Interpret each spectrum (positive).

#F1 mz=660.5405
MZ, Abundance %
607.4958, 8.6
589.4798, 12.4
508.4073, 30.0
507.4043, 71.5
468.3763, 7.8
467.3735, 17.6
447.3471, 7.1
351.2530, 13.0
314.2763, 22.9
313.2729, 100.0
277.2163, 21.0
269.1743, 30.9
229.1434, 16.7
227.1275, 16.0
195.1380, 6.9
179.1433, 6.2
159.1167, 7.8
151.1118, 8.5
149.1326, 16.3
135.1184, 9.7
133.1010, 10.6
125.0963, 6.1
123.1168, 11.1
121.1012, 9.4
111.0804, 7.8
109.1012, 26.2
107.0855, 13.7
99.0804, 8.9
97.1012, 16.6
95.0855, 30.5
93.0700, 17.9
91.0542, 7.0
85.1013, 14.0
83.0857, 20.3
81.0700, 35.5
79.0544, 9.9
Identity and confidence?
C37H74NO8+; most likely C37H70O8 as [M+NH4]+. No structure assigned. A better scan would help confirm this. Eluted at 5.9 min.
Peak assignments: 79.0544 C6H7+ | 81.0700 C6H9+ | 83.0857 C6H11+ | 85.1013 C6H13+ | 91.0542 C7H7+ | 93.0700 C7H9+ | 95.0855 C7H11+ | 97.1012 C7H13+ | 99.0804 C6H11O+ | 107.0855 C8H11+ | 109.1012 C8H13+ | 111.0804 C7H11O+ | 121.1012 C9H13+ | 123.1168 C9H15+ | 125.0963 C8H13O+ | 133.1010 C10H13+ | 149.1326 C11H17+ | 151.1118 C10H15O+ | 159.1167 C12H15+ | 179.1433 C12H19O+ | 195.1380 C12H19O2+ | 227.1275 C12H19O4+ | 229.1434 C12H21O4+ | 269.1743 C15H25O4+ | 277.2163 C18H29O2+ | 313.2729 C19H37O3+ | 351.2530 C21H35O4+ | 589.4798 C37H65O5+ | 607.4958 C37H67O6+

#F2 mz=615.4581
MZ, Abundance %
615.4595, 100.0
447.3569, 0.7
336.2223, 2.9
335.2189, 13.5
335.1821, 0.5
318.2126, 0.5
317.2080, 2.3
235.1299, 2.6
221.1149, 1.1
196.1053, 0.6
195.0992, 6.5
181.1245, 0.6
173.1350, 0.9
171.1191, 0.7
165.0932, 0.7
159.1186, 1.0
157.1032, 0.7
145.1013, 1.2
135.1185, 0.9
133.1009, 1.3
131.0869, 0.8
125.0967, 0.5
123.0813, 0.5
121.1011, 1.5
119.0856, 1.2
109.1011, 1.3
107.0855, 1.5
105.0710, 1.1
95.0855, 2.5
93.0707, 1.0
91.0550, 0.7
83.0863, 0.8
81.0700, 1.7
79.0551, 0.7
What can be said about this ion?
C36H64NaO6+; most likely C36H64O6 as [M+Na]+. No structure assigned. Class: Fatty Acyls. Eluted at 6.0 min.
Peak assignments: 79.0551 C6H7+ | 81.0700 C6H9+ | 83.0863 C6H11+ | 91.0550 C7H7+ | 93.0707 C7H9+ | 95.0855 C7H11+ | 107.0855 C8H11+ | 109.1011 C8H13+ | 119.0856 C9H11+ | 121.1011 C9H13+ | 133.1009 C10H13+ | 145.1013 C11H13+ | 195.0992 C9H16NaO3+ | 221.1149 C11H18NaO3+ | 235.1299 C12H20NaO3+ | 317.2080 C18H30NaO3+ | 335.1821 C17H28NaO5+ | 335.2189 C18H32NaO4+ | 615.4595 C36H64NaO6+ precursor

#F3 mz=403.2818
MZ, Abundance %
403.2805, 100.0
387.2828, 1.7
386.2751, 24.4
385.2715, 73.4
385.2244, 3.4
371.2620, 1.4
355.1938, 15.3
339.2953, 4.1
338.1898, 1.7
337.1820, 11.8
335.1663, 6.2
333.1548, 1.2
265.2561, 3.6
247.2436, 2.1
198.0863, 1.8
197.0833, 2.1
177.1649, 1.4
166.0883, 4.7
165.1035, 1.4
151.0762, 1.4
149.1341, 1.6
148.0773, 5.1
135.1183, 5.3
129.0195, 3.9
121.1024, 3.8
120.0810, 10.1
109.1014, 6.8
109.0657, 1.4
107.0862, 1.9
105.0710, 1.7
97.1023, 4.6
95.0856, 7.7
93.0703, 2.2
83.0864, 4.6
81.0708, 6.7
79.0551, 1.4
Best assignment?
Precursor loses H2O to 385.2715. Fragments with one fitting formula: 120.0810 C8H10N+, 109.1014 C8H13+, 95.0856 C7H11+, 83.0864 C6H11+, 81.0708 C6H9+. Eluted at 5.7 min.

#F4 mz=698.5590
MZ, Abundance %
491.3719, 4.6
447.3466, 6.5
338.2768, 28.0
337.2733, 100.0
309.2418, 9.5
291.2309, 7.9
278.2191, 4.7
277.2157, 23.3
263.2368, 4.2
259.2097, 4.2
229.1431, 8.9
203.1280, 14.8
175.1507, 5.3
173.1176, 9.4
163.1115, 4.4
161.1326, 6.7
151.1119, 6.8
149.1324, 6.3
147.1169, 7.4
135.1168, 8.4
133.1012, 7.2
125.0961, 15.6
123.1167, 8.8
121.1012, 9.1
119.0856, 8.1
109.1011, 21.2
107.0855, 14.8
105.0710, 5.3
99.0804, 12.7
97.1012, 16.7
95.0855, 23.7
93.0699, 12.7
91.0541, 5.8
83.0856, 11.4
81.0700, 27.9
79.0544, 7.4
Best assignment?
C40H76NO8+; most likely C40H72O8 as [M+NH4]+. No structure assigned. Eluted at 6.0 min.
Peak assignments: 79.0544 C6H7+ | 81.0700 C6H9+ | 83.0856 C6H11+ | 91.0541 C7H7+ | 93.0699 C7H9+ | 95.0855 C7H11+ | 97.1012 C7H13+ | 99.0804 C6H11O+ | 107.0855 C8H11+ | 109.1011 C8H13+ | 119.0856 C9H11+ | 121.1012 C9H13+ | 123.1167 C9H15+ | 125.0961 C8H13O+ | 133.1012 C10H13+ | 135.1168 C10H15+ | 147.1169 C11H15+ | 149.1324 C11H17+ | 151.1119 C10H15O+ | 161.1326 C12H17+ | 163.1115 C11H15O+ | 173.1176 C9H17O3+ | 203.1280 C10H19O4+ | 229.1431 C12H21O4+ | 263.2368 C18H31O+ | 277.2157 C18H29O2+ | 291.2309 C19H31O2+ | 309.2418 C19H33O3+ | 337.2733 C21H37O3+

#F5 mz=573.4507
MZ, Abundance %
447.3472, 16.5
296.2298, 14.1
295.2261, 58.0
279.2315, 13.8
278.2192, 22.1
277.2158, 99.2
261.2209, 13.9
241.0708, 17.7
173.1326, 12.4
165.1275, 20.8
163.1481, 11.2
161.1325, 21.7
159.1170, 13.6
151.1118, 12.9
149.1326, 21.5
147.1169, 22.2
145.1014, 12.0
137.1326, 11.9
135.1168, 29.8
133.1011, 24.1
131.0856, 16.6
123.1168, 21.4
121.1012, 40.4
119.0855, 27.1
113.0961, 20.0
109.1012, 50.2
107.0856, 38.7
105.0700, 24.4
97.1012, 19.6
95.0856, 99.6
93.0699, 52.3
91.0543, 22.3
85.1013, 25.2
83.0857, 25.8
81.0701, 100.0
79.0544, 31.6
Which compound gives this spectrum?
Tentative composition C36H61O5+. Eluted at 5.8 min.
Peak assignments: 79.0544 C6H7+ | 81.0701 C6H9+ | 83.0857 C6H11+ | 85.1013 C6H13+ | 91.0543 C7H7+ | 93.0699 C7H9+ | 95.0856 C7H11+ | 97.1012 C7H13+ | 105.0700 C8H9+ | 107.0856 C8H11+ | 109.1012 C8H13+ | 113.0961 C7H13O+ | 119.0855 C9H11+ | 121.1012 C9H13+ | 123.1168 C9H15+ | 131.0856 C10H11+ | 133.1011 C10H13+ | 135.1168 C10H15+ | 137.1326 C10H17+ | 145.1014 C11H13+ | 147.1169 C11H15+ | 149.1326 C11H17+ | 151.1118 C10H15O+ | 159.1170 C12H15+ | 161.1325 C12H17+ | 163.1481 C12H19+ | 165.1275 C11H17O+ | 173.1326 C13H17+ | 261.2209 C18H29O+ | 277.2158 C18H29O2+ | 279.2315 C18H31O2+ | 295.2261 C18H31O3+ | 447.3472 C28H47O4+

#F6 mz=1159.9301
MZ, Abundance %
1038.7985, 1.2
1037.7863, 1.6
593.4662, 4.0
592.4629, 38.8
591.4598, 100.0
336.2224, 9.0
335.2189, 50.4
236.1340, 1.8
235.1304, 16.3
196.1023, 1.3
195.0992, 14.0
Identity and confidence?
Tentative composition C68H128NaO12+. Much of the strong signal is not assigned to this ion. Eluted at 6.3 min.

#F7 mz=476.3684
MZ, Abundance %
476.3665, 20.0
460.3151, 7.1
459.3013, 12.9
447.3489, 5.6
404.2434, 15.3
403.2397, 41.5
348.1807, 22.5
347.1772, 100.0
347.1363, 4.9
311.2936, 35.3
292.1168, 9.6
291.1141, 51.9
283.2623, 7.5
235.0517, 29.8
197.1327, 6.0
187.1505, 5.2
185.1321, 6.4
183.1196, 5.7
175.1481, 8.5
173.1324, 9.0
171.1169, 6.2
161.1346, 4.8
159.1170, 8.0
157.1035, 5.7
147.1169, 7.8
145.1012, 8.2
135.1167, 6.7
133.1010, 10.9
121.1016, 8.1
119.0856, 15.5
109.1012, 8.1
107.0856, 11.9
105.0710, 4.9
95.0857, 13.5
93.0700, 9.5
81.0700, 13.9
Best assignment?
Fragments with one fitting formula: 173.1324 C13H17+, 171.1169 C13H15+, 159.1170 C12H15+, 147.1169 C11H15+, 145.1012 C11H13+, 135.1167 C10H15+, 133.1010 C10H13+, 121.1016 C9H13+, 119.0856 C9H11+, 109.1012 C8H13+, 107.0856 C8H11+, 95.0857 C7H11+, 93.0700 C7H9+, 81.0700 C6H9+. Eluted at 6.0 min.

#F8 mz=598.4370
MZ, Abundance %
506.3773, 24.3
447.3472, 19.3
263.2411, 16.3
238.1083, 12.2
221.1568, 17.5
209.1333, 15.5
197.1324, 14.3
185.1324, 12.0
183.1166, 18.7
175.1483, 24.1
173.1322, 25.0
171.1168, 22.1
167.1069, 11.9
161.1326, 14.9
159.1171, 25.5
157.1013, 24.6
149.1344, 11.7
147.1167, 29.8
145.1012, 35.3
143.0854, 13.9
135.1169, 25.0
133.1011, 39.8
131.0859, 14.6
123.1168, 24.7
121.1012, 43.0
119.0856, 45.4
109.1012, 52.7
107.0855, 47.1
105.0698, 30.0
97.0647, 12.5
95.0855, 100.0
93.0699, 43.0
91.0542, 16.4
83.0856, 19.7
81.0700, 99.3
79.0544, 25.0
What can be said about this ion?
Fragments with one fitting formula: 173.1322 C13H17+, 171.1168 C13H15+, 161.1326 C12H17+, 159.1171 C12H15+, 157.1013 C12H13+, 147.1167 C11H15+, 145.1012 C11H13+, 143.0854 C11H11+, 135.1169 C10H15+, 133.1011 C10H13+, 131.0859 C10H11+, 123.1168 C9H15+, 121.1012 C9H13+, 119.0856 C9H11+, 109.1012 C8H13+, 107.0855 C8H11+, 105.0698 C8H9+, 95.0855 C7H11+, 93.0699 C7H9+, 91.0542 C7H7+, 83.0856 C6H11+, 81.0700 C6H9+, 79.0544 C6H7+. Eluted at 6.0 min.

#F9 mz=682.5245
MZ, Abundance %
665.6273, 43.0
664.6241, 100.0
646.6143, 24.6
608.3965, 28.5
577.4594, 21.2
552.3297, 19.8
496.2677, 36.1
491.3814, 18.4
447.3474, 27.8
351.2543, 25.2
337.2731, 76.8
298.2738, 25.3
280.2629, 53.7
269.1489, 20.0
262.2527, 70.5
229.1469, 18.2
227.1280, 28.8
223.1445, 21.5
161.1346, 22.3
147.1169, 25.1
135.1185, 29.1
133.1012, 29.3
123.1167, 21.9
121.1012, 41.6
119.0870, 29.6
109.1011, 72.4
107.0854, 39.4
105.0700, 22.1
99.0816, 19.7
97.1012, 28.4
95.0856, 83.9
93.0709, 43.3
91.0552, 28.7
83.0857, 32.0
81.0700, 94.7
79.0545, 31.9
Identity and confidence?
Fragments with one fitting formula: 147.1169 C11H15+, 133.1012 C10H13+, 123.1167 C9H15+, 121.1012 C9H13+, 109.1011 C8H13+, 107.0854 C8H11+, 105.0700 C8H9+, 97.1012 C7H13+, 95.0856 C7H11+, 93.0709 C7H9+, 91.0552 C7H7+, 83.0857 C6H11+, 81.0700 C6H9+, 79.0545 C6H7+. Eluted at 6.0 min.

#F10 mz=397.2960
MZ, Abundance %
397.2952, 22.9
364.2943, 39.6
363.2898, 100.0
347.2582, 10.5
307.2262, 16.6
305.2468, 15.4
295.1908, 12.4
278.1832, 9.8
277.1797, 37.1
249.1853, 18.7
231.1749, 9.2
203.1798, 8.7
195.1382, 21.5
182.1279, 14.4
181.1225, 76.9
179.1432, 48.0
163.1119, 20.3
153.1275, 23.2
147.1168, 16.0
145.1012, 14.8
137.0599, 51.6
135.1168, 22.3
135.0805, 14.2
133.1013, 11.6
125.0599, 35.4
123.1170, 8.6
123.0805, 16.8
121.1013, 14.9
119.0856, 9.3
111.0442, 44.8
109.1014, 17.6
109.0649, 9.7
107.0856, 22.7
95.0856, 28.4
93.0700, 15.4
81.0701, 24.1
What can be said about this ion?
Fragments with one fitting formula: 147.1168 C11H15+, 145.1012 C11H13+, 135.1168 C10H15+, 133.1013 C10H13+, 123.1170 C9H15+, 121.1013 C9H13+, 119.0856 C9H11+, 109.1014 C8H13+, 107.0856 C8H11+, 95.0856 C7H11+, 93.0700 C7H9+, 81.0701 C6H9+. Tentative formulas, best first: C23H41O5+ (score 0.49, explains 89%). Eluted at 5.6 min.

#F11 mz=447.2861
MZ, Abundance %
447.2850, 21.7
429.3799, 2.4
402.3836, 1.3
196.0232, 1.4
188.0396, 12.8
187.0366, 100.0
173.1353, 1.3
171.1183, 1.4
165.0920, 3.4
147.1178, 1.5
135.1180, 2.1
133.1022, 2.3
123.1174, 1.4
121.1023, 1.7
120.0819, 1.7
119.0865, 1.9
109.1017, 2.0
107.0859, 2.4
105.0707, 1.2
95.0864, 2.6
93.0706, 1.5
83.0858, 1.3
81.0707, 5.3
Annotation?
C28H40NaO3+; most likely C28H40O3 as [M+Na]+. No structure assigned. Eluted at 6.0 min.
Peak assignments: 81.0707 C6H9+ | 187.0366 C9H8NaO3+ | 447.2850 C28H40NaO3+ precursor

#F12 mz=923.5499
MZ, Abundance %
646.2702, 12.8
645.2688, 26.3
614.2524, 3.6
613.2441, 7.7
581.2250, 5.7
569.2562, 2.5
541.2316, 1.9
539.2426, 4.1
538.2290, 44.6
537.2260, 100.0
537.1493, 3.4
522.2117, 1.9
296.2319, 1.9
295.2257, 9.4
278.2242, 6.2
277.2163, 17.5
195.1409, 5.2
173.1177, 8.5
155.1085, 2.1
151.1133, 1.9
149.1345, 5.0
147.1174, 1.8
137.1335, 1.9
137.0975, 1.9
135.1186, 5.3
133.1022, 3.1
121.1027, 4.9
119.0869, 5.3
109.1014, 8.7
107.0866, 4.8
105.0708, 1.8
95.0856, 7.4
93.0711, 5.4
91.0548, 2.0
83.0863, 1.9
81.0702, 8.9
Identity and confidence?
Fragments with one fitting formula: 173.1177 C9H17O3+, 109.1014 C8H13+, 95.0856 C7H11+, 81.0702 C6H9+. Eluted at 6.5 min.

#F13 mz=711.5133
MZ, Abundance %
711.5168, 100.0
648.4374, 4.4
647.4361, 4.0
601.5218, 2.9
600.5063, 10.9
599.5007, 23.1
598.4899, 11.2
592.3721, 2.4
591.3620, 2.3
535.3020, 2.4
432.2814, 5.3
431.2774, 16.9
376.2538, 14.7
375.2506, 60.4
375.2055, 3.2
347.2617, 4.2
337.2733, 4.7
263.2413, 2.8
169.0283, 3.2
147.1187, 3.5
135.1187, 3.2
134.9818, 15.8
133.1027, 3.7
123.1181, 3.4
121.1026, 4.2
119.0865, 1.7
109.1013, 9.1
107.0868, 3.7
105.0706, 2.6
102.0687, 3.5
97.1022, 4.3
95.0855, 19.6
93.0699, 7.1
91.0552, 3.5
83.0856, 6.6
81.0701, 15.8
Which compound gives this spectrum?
Fragments with one fitting formula: 109.1013 C8H13+, 97.1022 C7H13+, 95.0855 C7H11+, 93.0699 C7H9+, 91.0552 C7H7+, 83.0856 C6H11+, 81.0701 C6H9+. Eluted at 6.4 min.

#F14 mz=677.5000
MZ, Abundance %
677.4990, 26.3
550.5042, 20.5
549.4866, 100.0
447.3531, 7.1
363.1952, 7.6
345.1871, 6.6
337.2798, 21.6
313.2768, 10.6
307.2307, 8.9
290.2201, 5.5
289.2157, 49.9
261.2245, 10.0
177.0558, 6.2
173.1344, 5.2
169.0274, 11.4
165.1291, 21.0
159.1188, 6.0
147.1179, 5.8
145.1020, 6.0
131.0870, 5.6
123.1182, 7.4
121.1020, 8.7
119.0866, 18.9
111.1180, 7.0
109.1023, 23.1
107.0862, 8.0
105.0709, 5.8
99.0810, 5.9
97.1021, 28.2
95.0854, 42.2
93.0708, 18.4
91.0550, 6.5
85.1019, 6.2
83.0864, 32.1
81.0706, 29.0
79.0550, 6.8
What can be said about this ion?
Tentative composition C40H69O8+. Eluted at 6.1 min.
Peak assignments: 79.0550 C6H7+ | 81.0706 C6H9+ | 83.0864 C6H11+ | 85.1019 C6H13+ | 91.0550 C7H7+ | 93.0708 C7H9+ | 95.0854 C7H11+ | 97.1021 C7H13+ | 99.0810 C6H11O+ | 105.0709 C8H9+ | 107.0862 C8H11+ | 121.1020 C9H13+ | 145.1020 C11H13+ | 147.1179 C11H15+ | 177.0558 C10H9O3+ | 289.2157 C19H29O2+ | 345.1871 C24H25O2+ | 363.1952 C24H27O3+ | 549.4866 C35H65O4+ | 677.4990 C40H69O8+ precursor

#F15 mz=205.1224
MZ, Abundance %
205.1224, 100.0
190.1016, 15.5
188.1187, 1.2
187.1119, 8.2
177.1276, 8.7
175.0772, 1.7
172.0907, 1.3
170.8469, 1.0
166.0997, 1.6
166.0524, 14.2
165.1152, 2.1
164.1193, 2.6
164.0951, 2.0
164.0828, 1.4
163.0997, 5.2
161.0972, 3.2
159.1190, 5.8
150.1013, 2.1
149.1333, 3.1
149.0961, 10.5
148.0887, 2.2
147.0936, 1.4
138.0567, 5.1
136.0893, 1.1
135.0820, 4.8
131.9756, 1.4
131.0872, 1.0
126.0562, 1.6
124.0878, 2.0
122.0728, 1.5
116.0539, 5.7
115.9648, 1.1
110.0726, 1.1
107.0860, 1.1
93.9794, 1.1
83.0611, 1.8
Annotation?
Composition C13H17O2+; not identified further. Eluted at 6.2 min.

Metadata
Species: Zea mays with Bacillus subtilis
Instrument: Q-Exactive
Preparation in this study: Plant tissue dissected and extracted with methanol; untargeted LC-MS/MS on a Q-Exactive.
Treatment: Bacillus subtilis inoculation
Extract: methanol
Material: corn plant tissue
Project: Corn-Bacillus Interaction V
